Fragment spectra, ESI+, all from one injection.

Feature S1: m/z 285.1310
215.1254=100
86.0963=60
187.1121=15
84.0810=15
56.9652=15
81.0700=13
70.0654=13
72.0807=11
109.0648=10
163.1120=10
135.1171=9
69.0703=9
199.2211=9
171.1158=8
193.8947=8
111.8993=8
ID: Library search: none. No formula scored well. By mass alone: 135.1171 C10H15+, 109.0648 C7H9O+, 86.0963 C5H12N+, 84.0810 C5H10N+, 81.0700 C6H9+, 72.0807 C4H10N+, 70.0654 C4H8N+, 69.0703 C5H9+. Often a marker: 86.0963 (leucine or isoleucine immonium), 84.0810 (lysine or pipecolate immonium); isomers are possible. tR 173 s.

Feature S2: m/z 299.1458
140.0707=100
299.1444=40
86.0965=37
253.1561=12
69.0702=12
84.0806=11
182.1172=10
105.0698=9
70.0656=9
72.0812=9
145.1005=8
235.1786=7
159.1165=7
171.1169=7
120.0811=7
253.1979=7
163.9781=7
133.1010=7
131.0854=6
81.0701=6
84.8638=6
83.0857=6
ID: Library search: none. No formula scored well. By mass alone: 171.1169 C13H15+, 159.1165 C12H15+, 145.1005 C11H13+, 133.1010 C10H13+, 131.0854 C10H11+, 105.0698 C8H9+, 86.0965 C5H12N+, 84.0806 C5H10N+, 83.0857 C6H11+, 81.0701 C6H9+, 72.0812 C4H10N+, 70.0656 C4H8N+, 69.0702 C5H9+. Often a marker: 86.0965 (leucine or isoleucine immonium); isomers are possible. tR 178 s.

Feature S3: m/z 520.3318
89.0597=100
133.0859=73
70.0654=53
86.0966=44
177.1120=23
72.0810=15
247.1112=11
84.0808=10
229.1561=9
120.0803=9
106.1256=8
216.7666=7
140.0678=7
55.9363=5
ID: Best ion formula, uncertain: C22H50NO12+. Class: Organooxygen compounds. tR 173 s.
Assigned peaks: 89.0597 C4H9O2+; 133.0859 C6H13O3+; 177.1120 C8H17O4+; 247.1112 C18H15O+

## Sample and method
Sample origin: Rattus norvegicus
Mass spectrometer: maXis
Method: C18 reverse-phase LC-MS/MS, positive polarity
Material: feces
Dataset: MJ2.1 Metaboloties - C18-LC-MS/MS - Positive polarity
Keywords: MJ2.1 metabolites
